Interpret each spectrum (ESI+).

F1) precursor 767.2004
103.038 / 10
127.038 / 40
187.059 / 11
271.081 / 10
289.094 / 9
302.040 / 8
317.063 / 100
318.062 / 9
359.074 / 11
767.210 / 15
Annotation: Likely formula C34H38O20 ([M+H]+, ion C34H39O20+). RT = 195 s.
Peak assignments: 103.038 = C4H7O3+; 127.038 = C6H7O3+; 187.059 = C8H11O5+; 271.081 = C12H15O7+; 317.063 = C16H13O7+; 359.074 = C18H15O8+
Structure candidates for C34H38O20 [M+H]+, most likely first: COc1cc(-c2oc3cc(O)cc(O)c3c(=O)c2OC2OC(COC(=O)CC(C)(O)CC(=O)O)C(O)C(O)C2OC2OC(C)C(=O)C(O)C2O)ccc1O (in silico), p=11%; none of these, p=89%

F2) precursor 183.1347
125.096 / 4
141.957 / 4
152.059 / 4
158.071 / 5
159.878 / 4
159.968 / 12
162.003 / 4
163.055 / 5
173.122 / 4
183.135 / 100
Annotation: Composition C9H20NaO2+; not identified further. Another ion of the same compound would help confirm this. RT = 198 s

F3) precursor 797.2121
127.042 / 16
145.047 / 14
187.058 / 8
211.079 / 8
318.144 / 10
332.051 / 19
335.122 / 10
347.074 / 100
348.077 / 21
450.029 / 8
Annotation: Ion formula probably C35H41O21+. RT = 201 s.
Peak assignments: 187.058 = C8H11O5+; 211.079 = C7H15O7+; 347.074 = C17H15O8+

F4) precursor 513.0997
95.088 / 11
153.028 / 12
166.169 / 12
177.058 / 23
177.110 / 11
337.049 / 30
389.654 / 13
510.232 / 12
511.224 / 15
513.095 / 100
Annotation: Ion formula probably C23H22NaO12+. RT = 202 s

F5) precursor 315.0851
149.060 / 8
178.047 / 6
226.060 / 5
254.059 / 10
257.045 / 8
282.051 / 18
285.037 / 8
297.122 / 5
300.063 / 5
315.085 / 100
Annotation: Likely formula C17H14O6 ([M+H]+, ion C17H15O6+). RT = 202 s

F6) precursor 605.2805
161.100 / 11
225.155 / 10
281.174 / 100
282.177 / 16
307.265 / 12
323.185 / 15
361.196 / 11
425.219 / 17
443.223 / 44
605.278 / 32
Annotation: Losses from the precursor: C6H10O5 to 443.223, C6H12O6 to 425.219, C12H20O10 to 281.174. No confident formula. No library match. RT = 205 s

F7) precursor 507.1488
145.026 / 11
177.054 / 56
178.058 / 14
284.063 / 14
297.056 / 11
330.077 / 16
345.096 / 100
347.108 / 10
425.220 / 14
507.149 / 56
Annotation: Ion formula probably C24H27O12+. RT = 208 s.
Peak assignments: 177.054 = C10H9O3+; 345.096 = C18H17O7+; 507.149 = precursor
Structure candidates for C24H26O12 [M+H]+, most likely first: COc1cc(O)c2c(=O)cc(-c3cc(OC)c(OC4OC(CO)C(O)C(O)C4O)c(OC)c3)oc2c1, p=7%; Lethedoside c, COc1cc(OC2OC(CO)C(O)C(O)C2O)c2c(=O)cc(-c3cc(O)c(OC)c(OC)c3)oc2c1, p=5%; none of these, p=88%

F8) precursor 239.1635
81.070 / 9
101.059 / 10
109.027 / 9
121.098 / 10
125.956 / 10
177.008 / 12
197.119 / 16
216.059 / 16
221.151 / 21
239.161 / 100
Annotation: Ion formula probably C14H23O3+. RT = 210 s

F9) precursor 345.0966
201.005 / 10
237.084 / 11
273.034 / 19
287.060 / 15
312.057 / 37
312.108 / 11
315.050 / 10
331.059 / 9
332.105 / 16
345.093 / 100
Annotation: Ion formula probably C18H17O7+. RT = 210 s

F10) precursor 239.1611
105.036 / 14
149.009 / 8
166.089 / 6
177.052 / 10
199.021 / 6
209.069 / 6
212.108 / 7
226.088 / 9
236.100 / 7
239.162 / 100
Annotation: No confident formula. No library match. RT = 211 s

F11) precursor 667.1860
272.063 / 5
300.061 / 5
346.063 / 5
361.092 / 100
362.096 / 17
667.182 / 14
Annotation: [M+H]+ of C30H34O17; a weak lead is COc1cc(-c2cc(=O)c3c(O)c(OC)c(O)c(OC)c3o2)ccc1OC1OC(COC(=O)CC(C)(O)CC(=O)O)C(O)C(O)C1O or something close to it. RT = 213 s.
Peak assignments: 361.092 = C18H17O8+; 667.182 = precursor
Structure candidates for C30H34O17 [M+H]+, most likely first: COc1cc(-c2cc(=O)c3c(O)c(OC)c(OC4OC(COC(=O)CC(C)(O)CC(=O)O)C(O)C(O)C4O)c(OC)c3o2)ccc1O, p=13%; COc1cc(-c2cc(=O)c3c(O)c(OC)c(O)c(OC)c3o2)ccc1OC1OC(COC(=O)CC(C)(O)CC(=O)O)C(O)C(O)C1O, p=9%; COc1cc(-c2cc(=O)c3c(O)c(OC)c(OC4OC(COC(=O)CC(C)(O)CC(=O)O)C(O)C(O)C4O)cc3o2)cc(OC)c1O (in silico), p=7%; none of these, p=71%

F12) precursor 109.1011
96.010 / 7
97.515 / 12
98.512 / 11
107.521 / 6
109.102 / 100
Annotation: Ion formula probably C8H13+. Possibly formed in the source. RT = 220 s

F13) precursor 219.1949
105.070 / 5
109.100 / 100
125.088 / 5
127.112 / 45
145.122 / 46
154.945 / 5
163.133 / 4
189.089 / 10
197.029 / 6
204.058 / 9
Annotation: Ion formula probably C12H27O3+. RT = 221 s.
Peak assignments: 109.100 = C8H13+; 145.122 = C8H17O2+; 163.133 = C8H19O3+

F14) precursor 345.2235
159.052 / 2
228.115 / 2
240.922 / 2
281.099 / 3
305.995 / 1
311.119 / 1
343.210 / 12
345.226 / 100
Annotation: Composition C16H34NaO6+; not identified further. Another ion of the same compound would help confirm this. RT = 228 s

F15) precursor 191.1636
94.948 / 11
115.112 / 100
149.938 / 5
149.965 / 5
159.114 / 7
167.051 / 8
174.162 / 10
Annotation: Likely formula C10H22O3 ([M+H]+, ion C10H23O3+). This scan alone may not settle the call. RT = 230 s.
Peak assignments: 115.112 = C7H15O+

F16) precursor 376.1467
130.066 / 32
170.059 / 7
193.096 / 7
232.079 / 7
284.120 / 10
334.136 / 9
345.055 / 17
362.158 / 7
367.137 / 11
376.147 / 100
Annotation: Losses from the precursor: C2H2O to 334.136. No confident formula. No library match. RT = 235 s

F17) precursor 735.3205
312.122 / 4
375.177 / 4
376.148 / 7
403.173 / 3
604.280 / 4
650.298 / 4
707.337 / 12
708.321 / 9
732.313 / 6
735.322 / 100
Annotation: Ion formula probably C37H44N8NaO7+. This scan alone may not settle the call. RT = 237 s

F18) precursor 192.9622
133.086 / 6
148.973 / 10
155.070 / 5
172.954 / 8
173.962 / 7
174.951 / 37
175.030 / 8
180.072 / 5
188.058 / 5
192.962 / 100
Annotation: Ion formula probably C7H5Cl2O2+. The selected precursor is its M+2 isotope peak. RT = 237 s

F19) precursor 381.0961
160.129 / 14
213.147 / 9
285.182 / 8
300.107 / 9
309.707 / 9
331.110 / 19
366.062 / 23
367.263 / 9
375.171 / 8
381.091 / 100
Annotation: Ion formula probably C19H18NaO7+. This scan alone may not settle the call. RT = 243 s

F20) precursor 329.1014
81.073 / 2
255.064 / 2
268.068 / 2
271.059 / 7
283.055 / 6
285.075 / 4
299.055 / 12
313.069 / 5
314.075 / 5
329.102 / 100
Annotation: Likely formula C18H16O6 ([M+H]+, ion C18H17O6+). Likely class: Flavonoids. RT = 245 s.
Peak assignments: 255.064 = C15H11O4+; 271.059 = C15H11O5+; 285.075 = C16H13O5+; 299.055 = C16H11O6+; 313.069 = C17H13O6+; 329.102 = precursor
Structure candidates for C18H16O6 [M+H]+, most likely first: 4'-Hydroxy-5,6,7-trimethoxyflavone, COc1cc2oc(-c3ccc(O)cc3)cc(=O)c2c(OC)c1OC, p=7%; 5-hydroxy-2,6,7-trimethoxy-3-phenylchromen-4-one, COc1cc2oc(OC)c(-c3ccccc3)c(=O)c2c(O)c1OC, p=3%; none of these, p=90%

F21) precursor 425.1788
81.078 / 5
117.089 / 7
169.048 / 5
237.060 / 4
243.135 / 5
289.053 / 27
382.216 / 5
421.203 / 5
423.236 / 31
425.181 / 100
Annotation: Composition C19H30NaO9+; not identified further. This scan alone may not settle the call. RT = 248 s

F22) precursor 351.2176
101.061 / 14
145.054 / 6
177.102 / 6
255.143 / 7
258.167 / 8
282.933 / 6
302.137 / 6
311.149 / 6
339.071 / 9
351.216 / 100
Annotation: Ion formula probably C20H31O5+. This scan alone may not settle the call. RT = 250 s

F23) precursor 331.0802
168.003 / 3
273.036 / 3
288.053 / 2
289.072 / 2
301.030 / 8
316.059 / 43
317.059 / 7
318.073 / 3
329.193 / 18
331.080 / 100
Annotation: Ion formula probably C17H15O7+. Likely class: Flavonoids. RT = 254 s.
Peak assignments: 289.072 = C15H13O6+; 331.080 = precursor

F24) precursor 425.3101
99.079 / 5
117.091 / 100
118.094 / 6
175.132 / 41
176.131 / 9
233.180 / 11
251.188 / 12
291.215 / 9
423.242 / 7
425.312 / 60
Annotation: [M+H]+ of C21H44O8, probably PPG (7), CC(O)COC(C)COC(C)COC(C)COC(C)COC(C)COC(C)CO. This scan alone may not settle the call. RT = 256 s.
Peak assignments: 99.079 = C6H11O+; 117.091 = C6H13O2+; 175.132 = C9H19O3+; 291.215 = C15H31O5+; 425.312 = precursor
Structure candidates for C21H44O8 [M+H]+, most likely first: PPG (7), CC(O)COC(C)COC(C)COC(C)COC(C)COC(C)COC(C)CO, p=77%; CC(O)COCC(C)OCC(C)OCC(C)OCC(C)OCC(C)OCC(C)O, p=3%; none of these, p=20%

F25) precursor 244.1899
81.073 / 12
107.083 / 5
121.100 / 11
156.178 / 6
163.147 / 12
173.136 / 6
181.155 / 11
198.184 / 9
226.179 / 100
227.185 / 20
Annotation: Ion formula probably C13H26NO3+. This scan alone may not settle the call. RT = 256 s.
Peak assignments: 121.100 = C9H13+; 163.147 = C12H19+; 198.184 = C12H24NO+; 226.179 = C13H24NO2+

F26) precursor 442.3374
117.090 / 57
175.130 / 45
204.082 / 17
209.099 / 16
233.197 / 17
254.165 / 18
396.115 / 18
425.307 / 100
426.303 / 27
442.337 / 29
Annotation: Ion formula probably C21H48NO8+. RT = 256 s.
Peak assignments: 117.090 = C6H13O2+; 425.307 = C21H45O8+; 426.303 = C20H44NO8+; 442.337 = precursor

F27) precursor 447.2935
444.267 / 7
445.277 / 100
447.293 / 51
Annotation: Ion formula probably C21H44NaO8+. Another ion of the same compound would help confirm this. RT = 260 s

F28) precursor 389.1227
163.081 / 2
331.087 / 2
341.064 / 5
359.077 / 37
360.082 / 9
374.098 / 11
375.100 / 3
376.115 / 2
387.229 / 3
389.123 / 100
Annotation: Likely formula C20H20O8 ([M+H]+, ion C20H21O8+). Likely class: Flavonoids. RT = 265 s.
Peak assignments: 341.064 = C18H13O7+; 359.077 = C18H15O8+; 389.123 = precursor

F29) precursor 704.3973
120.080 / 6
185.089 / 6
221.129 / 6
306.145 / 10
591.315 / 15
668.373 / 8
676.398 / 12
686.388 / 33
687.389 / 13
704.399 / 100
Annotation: Likely formula C34H53N7O9 ([M+H]+, ion C34H54N7O9+). Likely class: Carboxylic acids and derivatives. RT = 267 s.
Peak assignments: 120.080 = C8H10N+; 221.129 = C12H17N2O2+; 668.373 = C34H50N7O7+; 676.398 = C33H54N7O8+; 686.388 = C34H52N7O8+; 704.399 = precursor

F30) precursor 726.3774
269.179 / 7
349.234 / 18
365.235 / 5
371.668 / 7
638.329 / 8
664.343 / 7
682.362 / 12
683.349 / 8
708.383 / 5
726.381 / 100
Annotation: Likely formula C34H53N7O9 ([M+Na]+, ion C34H53N7NaO9+). This scan alone may not settle the call. RT = 269 s

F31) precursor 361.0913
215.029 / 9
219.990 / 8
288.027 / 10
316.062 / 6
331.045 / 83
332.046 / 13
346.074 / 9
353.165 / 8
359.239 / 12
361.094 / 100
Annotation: Ion formula probably C18H17O8+. Likely class: Flavonoids. RT = 272 s.
Peak assignments: 331.045 = C16H11O8+; 361.094 = precursor
Structure candidates for C18H16O8 [M+H]+, most likely first: Sideritoflavone, COc1c(OC)c(O)c2c(=O)cc(-c3ccc(O)c(O)c3)oc2c1OC, p=21%; none of these, p=79%

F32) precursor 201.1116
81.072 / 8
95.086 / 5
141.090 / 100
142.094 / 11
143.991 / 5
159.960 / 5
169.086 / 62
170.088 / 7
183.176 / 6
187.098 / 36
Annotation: Likely formula C10H16O4 ([M+H]+, ion C10H17O4+). This scan alone may not settle the call. RT = 273 s.
Peak assignments: 95.086 = C7H11+; 141.090 = C8H13O2+; 169.086 = C9H13O3+
Structure candidates for C10H16O4 [M+H]+, most likely first: dimethyl cyclohexane-1,1-dicarboxylate, COC(=O)C1(C(=O)OC)CCCCC1, p=6%; dimethyl cyclohexanedicarboxylate, COC(=O)C1CCC(C(=O)OC)CC1, p=6%; none of these, p=88%

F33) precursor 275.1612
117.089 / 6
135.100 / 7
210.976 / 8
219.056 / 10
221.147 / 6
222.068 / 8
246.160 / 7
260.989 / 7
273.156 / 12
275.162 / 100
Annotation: Composition C15H24NaO3+; not identified further. Another ion of the same compound would help confirm this. RT = 279 s

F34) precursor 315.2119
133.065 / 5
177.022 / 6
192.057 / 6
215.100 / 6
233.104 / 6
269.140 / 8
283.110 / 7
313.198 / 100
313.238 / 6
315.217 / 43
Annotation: Ion formula probably C15H32NaO5+. Another ion of the same compound would help confirm this. RT = 281 s

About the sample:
Species: Citrus sinensis
Acquired on: maXis 4G
Sample: material: leaf; extract: ethanol (100%)
Dataset: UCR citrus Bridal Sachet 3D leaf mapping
Tags: citrus, orange, HLB, greening, leaf
Repository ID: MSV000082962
